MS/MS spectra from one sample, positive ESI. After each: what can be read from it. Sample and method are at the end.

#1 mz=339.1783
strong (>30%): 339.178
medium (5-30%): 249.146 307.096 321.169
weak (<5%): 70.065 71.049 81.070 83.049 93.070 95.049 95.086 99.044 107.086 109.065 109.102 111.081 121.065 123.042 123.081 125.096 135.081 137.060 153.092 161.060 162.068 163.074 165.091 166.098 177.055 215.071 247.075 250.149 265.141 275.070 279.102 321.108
Neutral losses: H2O to 321.169. Small ions: 166.098 C8H12N3O+, 153.092 C9H13O2+, 137.060 C8H9O2+, 135.081 C9H11O+, 121.065 C8H9O+, 111.081 C7H11O+, 109.102 C8H13+, 109.065 C7H9O+, 107.086 C8H11+, 99.044 C5H7O2+, 95.086 C7H11+, 95.049 C6H7O+, 93.070 C7H9+, 83.049 C5H7O+, 81.070 C6H9+, 71.049 C4H7O+, 70.065 C4H8N+. Often a marker: 70.065 (proline immonium); isomers are possible. RT = 194 s

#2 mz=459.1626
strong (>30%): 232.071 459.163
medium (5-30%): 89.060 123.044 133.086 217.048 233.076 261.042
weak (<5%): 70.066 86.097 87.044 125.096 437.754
[M+Na]+ of C22H28O9; best candidate, uncertain: COc1cc(C(O)C(CO)Oc2c(OC)cc(C=CCO)cc2OC)cc(OC)c1O. Confidence 0.50. RT = 195 s.
Assigned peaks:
- m/z 459.163 precursor
- m/z 232.071 C11H13NaO4+•
- m/z 133.086 C6H13O3+
- m/z 123.044 C7H7O2+
- m/z 89.060 C4H9O2+
Possible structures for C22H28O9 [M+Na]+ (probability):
- COc1cc(C(O)C(CO)Oc2c(OC)cc(C=CCO)cc2OC)cc(OC)c1O: 50%
- other: 50%

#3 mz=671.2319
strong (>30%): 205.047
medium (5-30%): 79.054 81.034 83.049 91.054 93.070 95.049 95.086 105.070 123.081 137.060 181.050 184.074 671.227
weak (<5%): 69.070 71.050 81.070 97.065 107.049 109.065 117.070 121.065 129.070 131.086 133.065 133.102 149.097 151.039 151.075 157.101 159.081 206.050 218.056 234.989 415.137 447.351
Formula candidates: C27H44O17P+, score 0.85; C32H40NaO14+, score 0.12. Top candidate: [M+H]+ of C27H43O17P. Under C27H44O17P+: assigned ions: 205.047 C4H14O7P+, 181.050 C9H9O4+, 137.060 C8H9O2+, 105.070 C8H9+, 95.086 C7H11+, 95.049 C6H7O+, 93.070 C7H9+, 91.054 C7H7+, 83.049 C5H7O+, 81.034 C5H5O+, 79.054 C6H7+. RT = 195 s

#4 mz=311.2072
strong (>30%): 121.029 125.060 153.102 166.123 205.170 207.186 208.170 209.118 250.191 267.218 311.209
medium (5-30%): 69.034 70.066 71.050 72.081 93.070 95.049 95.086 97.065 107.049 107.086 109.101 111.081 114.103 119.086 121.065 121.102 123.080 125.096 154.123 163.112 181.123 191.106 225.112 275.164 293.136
Neutral losses: CO2 to 267.218. Small ions: 166.123 C10H16NO+, 154.123 C9H16NO+, 153.102 C8H13N2O+, 114.103 C5H12N3+, 111.081 C7H11O+, 109.101 C8H13+, 107.086 C8H11+, 107.049 C7H7O+, 97.065 C6H9O+, 95.086 C7H11+, 95.049 C6H7O+, 93.070 C7H9+, 72.081 C4H10N+, 71.050 C4H7O+, 70.066 C4H8N+, 69.034 C4H5O+. RT = 195 s

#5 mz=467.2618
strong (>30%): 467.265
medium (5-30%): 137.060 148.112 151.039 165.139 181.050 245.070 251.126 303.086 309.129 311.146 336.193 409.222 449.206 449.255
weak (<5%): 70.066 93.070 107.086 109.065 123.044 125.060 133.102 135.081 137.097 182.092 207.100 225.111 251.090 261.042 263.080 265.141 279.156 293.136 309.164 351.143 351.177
Small ions: 165.139 C10H17N2+, 148.112 C10H14N+, 137.097 C9H13O+, 135.081 C9H11O+, 133.102 C10H13+, 125.060 C7H9O2+, 107.086 C8H11+, 93.070 C7H9+, 70.066 C4H8N+. RT = 195 s

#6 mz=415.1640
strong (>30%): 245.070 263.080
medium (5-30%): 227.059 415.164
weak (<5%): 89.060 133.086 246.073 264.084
Formula candidates: C17H27N4O6S+, score 0.15. RT = 195 s

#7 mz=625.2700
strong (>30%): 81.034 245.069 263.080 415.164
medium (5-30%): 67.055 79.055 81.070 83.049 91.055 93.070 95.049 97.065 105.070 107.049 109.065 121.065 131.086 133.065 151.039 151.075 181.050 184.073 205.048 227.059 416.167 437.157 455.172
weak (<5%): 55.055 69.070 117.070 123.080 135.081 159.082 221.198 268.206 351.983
Small ions: 131.086 C10H11+, 121.065 C8H9O+, 109.065 C7H9O+, 107.049 C7H7O+, 105.070 C8H9+, 97.065 C6H9O+, 95.049 C6H7O+, 93.070 C7H9+, 91.055 C7H7+, 83.049 C5H7O+, 81.070 C6H9+, 81.034 C5H5O+, 79.055 C6H7+, 67.055 C5H7+. RT = 196 s

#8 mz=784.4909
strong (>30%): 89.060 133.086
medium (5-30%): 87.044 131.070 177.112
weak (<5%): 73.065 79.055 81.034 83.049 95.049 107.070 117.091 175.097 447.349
[M+NH4]+ of C34H70O18, probably HO-PEG17-OH, OCCOCCOCCOCCOCCOCCOCCOCCOCCOCCOCCOCCOCCOCCOCCOCCOCCO. Class: Organooxygen compounds. Confidence 0.87. RT = 196 s.
Assigned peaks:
- m/z 177.112 C8H17O4+ (*CCOCCOCCOCCO)
- m/z 133.086 C6H13O3+ (*CCOCCOCCO)
- m/z 131.070 C6H11O3+
- m/z 89.060 C4H9O2+ (*CCOCCO)
- m/z 87.044 C4H7O2+
Possible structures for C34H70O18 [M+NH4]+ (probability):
- HO-PEG17-OH, OCCOCCOCCOCCOCCOCCOCCOCCOCCOCCOCCOCCOCCOCCOCCOCCOCCO: 87%
- other: 13%

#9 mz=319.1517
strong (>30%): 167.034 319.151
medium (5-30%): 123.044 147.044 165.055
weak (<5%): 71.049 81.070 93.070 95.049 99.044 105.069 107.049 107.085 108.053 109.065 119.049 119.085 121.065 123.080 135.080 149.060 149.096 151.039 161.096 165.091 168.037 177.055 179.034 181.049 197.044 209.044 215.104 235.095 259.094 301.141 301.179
Ion C16H24NaO5+, likely [M+Na]+ of C16H24O5; structure open. Confidence 0.84. RT = 197 s.
Assigned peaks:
- m/z 319.151 precursor
- m/z 301.141 C16H22NaO4+
- m/z 215.104 C12H16NaO2+
- m/z 179.034 C9H7O4+
- m/z 177.055 C10H9O3+
- m/z 167.034 C8H7O4+
- m/z 165.055 C9H9O3+
- m/z 151.039 C8H7O3+
- m/z 149.096 C10H13O+
- m/z 149.060 C9H9O2+
- m/z 147.044 C9H7O2+
- m/z 123.044 C7H7O2+
- m/z 119.049 C8H7O+
- m/z 107.049 C7H7O+
- m/z 99.044 C5H7O2+

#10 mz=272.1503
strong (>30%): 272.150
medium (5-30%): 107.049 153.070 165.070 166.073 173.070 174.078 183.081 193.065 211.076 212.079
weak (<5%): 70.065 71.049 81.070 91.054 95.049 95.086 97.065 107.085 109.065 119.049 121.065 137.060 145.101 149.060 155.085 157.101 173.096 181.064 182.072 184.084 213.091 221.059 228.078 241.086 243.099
[M+H]+ of C14H17N5O, probably 1,N6-4-Oxo-(2E)-nonenal-adenine, CCCCCC(=O)Cc1cnc2c3[nH]cnc3ncn12. A better scan would help confirm this. Confidence 0.72. RT = 197 s.
Assigned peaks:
- m/z 272.150 precursor
- m/z 182.072 C11H8N3+
- m/z 174.078 C8H8N5+ (*Cc1cnc2c3[nH]cnc3ncn12)
- m/z 173.070 C8H7N5+•
- m/z 145.101 C11H13+
- m/z 121.065 C8H9O+
- m/z 119.049 C8H7O+
- m/z 109.065 C7H9O+
- m/z 107.085 C8H11+
- m/z 107.049 C7H7O+
- m/z 97.065 C6H9O+
- m/z 95.086 C7H11+
- m/z 95.049 C6H7O+
- m/z 91.054 C7H7+
- m/z 81.070 C6H9+
- m/z 71.049 C4H7O+
- m/z 70.065 C4H8N+
Possible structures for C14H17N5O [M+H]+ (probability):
- 1,N6-4-Oxo-(2E)-nonenal-adenine, CCCCCC(=O)Cc1cnc2c3[nH]cnc3ncn12: 72%
- other: 28%

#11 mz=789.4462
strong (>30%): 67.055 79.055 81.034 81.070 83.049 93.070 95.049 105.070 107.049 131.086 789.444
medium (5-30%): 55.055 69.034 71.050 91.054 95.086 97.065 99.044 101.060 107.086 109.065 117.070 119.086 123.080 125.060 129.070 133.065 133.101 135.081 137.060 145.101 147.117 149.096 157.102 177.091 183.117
[M+Na]+ of C34H70O18, probably HO-PEG17-OH, OCCOCCOCCOCCOCCOCCOCCOCCOCCOCCOCCOCCOCCOCCOCCOCCOCCO. Another ion of the same compound would help confirm this. Confidence 0.72. RT = 197 s.
Assigned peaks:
- m/z 789.444 precursor
- m/z 183.117 C14H15+
- m/z 177.091 C11H13O2+
- m/z 157.102 C12H13+
- m/z 149.096 C10H13O+
- m/z 147.117 C11H15+
- m/z 145.101 C11H13+
- m/z 137.060 C8H9O2+
- m/z 135.081 C9H11O+
- m/z 133.101 C10H13+
- m/z 133.065 C9H9O+
- m/z 131.086 C10H11+
- m/z 129.070 C10H9+
- m/z 125.060 C7H9O2+
- m/z 119.086 C9H11+
- m/z 117.070 C9H9+
- m/z 109.065 C7H9O+
- m/z 107.086 C8H11+
- m/z 107.049 C7H7O+
- m/z 105.070 C8H9+
- m/z 101.060 C5H9O2+
- m/z 99.044 C5H7O2+
- m/z 97.065 C6H9O+
- m/z 95.086 C7H11+
- m/z 95.049 C6H7O+
- m/z 93.070 C7H9+
- m/z 91.054 C7H7+
- m/z 83.049 C5H7O+
- m/z 81.070 C6H9+
- m/z 81.034 C5H5O+
- m/z 79.055 C6H7+
- m/z 71.050 C4H7O+
- m/z 69.034 C4H5O+
- m/z 67.055 C5H7+
- m/z 55.055 C4H7+

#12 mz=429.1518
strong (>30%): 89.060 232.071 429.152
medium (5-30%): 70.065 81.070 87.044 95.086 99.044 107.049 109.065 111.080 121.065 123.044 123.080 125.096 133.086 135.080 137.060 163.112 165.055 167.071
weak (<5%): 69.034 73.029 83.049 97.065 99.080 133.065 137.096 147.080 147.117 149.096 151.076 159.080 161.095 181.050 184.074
Ion C21H26NaO8+, likely [M+Na]+ of C21H26O8; structure open. Confidence 0.87. RT = 198 s.
Assigned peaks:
- m/z 429.152 precursor
- m/z 232.071 C11H13NaO4+•
- m/z 181.050 C9H9O4+
- m/z 167.071 C9H11O3+
- m/z 165.055 C9H9O3+
- m/z 163.112 C11H15O+
- m/z 161.095 C11H13O+
- m/z 159.080 C11H11O+
- m/z 151.076 C9H11O2+
- m/z 149.096 C10H13O+
- m/z 147.080 C10H11O+
- m/z 137.096 C9H13O+
- m/z 137.060 C8H9O2+
- m/z 135.080 C9H11O+
- m/z 133.086 C6H13O3+
- m/z 133.065 C9H9O+
- m/z 123.044 C7H7O2+
- m/z 121.065 C8H9O+
- m/z 111.080 C7H11O+
- m/z 109.065 C7H9O+
- m/z 107.049 C7H7O+
- m/z 99.080 C6H11O+
- m/z 99.044 C5H7O2+
- m/z 97.065 C6H9O+
- m/z 95.086 C7H11+
- m/z 89.060 C4H9O2+
- m/z 87.044 C4H7O2+
- m/z 83.049 C5H7O+
- m/z 81.070 C6H9+
- m/z 73.029 C3H5O2+
- m/z 69.034 C4H5O+
Possible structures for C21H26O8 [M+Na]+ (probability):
- COc1cc(C(O)C(CO)Oc2c(OC)cc(C=CCO)cc2OC)ccc1O: 38%
- other: 62%

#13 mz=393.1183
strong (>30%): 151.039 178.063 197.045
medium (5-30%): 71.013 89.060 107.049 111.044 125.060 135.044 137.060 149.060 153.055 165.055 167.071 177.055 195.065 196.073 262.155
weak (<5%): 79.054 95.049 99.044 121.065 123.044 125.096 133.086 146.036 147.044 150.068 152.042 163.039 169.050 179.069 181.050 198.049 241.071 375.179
Ion C19H21O9+, likely [M+H]+ of C19H20O9; structure open. Confidence 0.77. RT = 198 s.
Assigned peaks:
- m/z 197.045 C9H9O5+
- m/z 196.073 C10H12O4+•
- m/z 195.065 C10H11O4+
- m/z 178.063 C10H10O3+•
- m/z 177.055 C10H9O3+
- m/z 167.071 C9H11O3+
- m/z 165.055 C9H9O3+
- m/z 163.039 C9H7O3+
- m/z 153.055 C8H9O3+
- m/z 151.039 C8H7O3+
- m/z 149.060 C9H9O2+
- m/z 137.060 C8H9O2+
- m/z 135.044 C8H7O2+
- m/z 125.060 C7H9O2+
- m/z 123.044 C7H7O2+
- m/z 111.044 C6H7O2+
- m/z 107.049 C7H7O+
- m/z 89.060 C4H9O2+
- m/z 71.013 C3H3O2+
Possible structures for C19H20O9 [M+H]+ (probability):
- COc1cc(C(=O)C(CO)Oc2c(OC)cc(C(=O)O)cc2OC)ccc1O (in silico): 18%
- other: 82%

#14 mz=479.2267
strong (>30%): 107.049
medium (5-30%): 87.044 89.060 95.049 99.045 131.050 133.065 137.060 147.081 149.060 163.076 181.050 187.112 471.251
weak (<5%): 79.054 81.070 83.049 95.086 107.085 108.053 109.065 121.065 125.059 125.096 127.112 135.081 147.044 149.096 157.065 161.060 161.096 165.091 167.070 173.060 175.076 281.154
[M+H]+ of C25H34O9; a weak lead is OCC1OC(OC(CCc2ccc(O)cc2)CC(O)CCc2ccc(O)cc2)C(O)C(O)C1O or something close to it. Confidence 0.51. RT = 198 s.
Assigned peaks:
- m/z 281.154 C19H21O2+
- m/z 187.112 C13H15O+
- m/z 181.050 C9H9O4+
- m/z 173.060 C11H9O2+
- m/z 163.076 C10H11O2+
- m/z 149.060 C9H9O2+
- m/z 147.081 C10H11O+
- m/z 137.060 C8H9O2+
- m/z 133.065 C9H9O+
- m/z 131.050 C9H7O+
- m/z 107.049 C7H7O+
- m/z 99.045 C5H7O2+
- m/z 95.049 C6H7O+
- m/z 89.060 C4H9O2+
- m/z 87.044 C4H7O2+
Possible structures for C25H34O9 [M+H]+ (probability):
- OCC1OC(OC(CCc2ccc(O)cc2)CC(O)CCc2ccc(O)cc2)C(O)C(O)C1O: 18%
- other: 82%

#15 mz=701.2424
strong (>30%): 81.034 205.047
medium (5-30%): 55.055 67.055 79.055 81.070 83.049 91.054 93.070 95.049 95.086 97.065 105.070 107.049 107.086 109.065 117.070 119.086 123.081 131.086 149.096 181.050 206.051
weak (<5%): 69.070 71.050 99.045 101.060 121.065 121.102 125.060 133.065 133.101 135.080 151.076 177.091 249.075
Small ions: 149.096 C10H13O+, 131.086 C10H11+, 119.086 C9H11+, 117.070 C9H9+, 109.065 C7H9O+, 107.086 C8H11+, 107.049 C7H7O+, 105.070 C8H9+, 97.065 C6H9O+, 95.086 C7H11+, 95.049 C6H7O+, 93.070 C7H9+, 91.054 C7H7+, 83.049 C5H7O+, 81.070 C6H9+, 81.034 C5H5O+, 79.055 C6H7+, 67.055 C5H7+, 55.055 C4H7+. RT = 199 s

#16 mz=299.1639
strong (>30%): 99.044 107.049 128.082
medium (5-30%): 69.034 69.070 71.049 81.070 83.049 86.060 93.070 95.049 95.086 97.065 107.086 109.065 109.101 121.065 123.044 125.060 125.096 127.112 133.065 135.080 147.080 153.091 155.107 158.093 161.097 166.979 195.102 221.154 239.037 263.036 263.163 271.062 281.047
Tentative composition C19H23O3+. Confidence 0.79. RT = 200 s.
Assigned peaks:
- m/z 195.102 C11H15O3+
- m/z 161.097 C11H13O+
- m/z 155.107 C9H15O2+
- m/z 153.091 C9H13O2+
- m/z 147.080 C10H11O+
- m/z 135.080 C9H11O+
- m/z 133.065 C9H9O+
- m/z 127.112 C8H15O+
- m/z 125.060 C7H9O2+
- m/z 123.044 C7H7O2+
- m/z 121.065 C8H9O+
- m/z 109.101 C8H13+
- m/z 109.065 C7H9O+
- m/z 107.086 C8H11+
- m/z 107.049 C7H7O+
- m/z 99.044 C5H7O2+
- m/z 97.065 C6H9O+
- m/z 95.086 C7H11+
- m/z 95.049 C6H7O+
- m/z 93.070 C7H9+
- m/z 83.049 C5H7O+
- m/z 81.070 C6H9+
- m/z 71.049 C4H7O+
- m/z 69.070 C5H9+
- m/z 69.034 C4H5O+

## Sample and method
Mass spectrometer: Q Exactive
Run type: blank
Method: C18 RP-UHPLC Q Exactive positive
Title: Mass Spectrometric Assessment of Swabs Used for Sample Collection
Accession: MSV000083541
